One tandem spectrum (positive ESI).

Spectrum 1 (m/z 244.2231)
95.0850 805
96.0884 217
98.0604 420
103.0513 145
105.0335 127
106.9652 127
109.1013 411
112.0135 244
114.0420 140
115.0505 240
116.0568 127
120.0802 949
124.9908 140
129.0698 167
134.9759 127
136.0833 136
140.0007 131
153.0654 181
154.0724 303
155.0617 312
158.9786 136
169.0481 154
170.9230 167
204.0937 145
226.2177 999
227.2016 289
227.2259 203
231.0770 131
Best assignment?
Tentative composition C14H30NO2+. Some main peaks are unassigned, so the spectrum may be mixed. RT = 564 s

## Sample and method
Source: Photorhabdus or Xenorhabdus
Acquired on: impact
Preparation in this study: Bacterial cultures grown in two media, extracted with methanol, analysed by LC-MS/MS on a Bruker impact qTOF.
This injection: extract: methanol; material: bacterial culture extract; method: Bruker impact qTOF LC-MS/MS
Project: PhotoXeno Thai screen
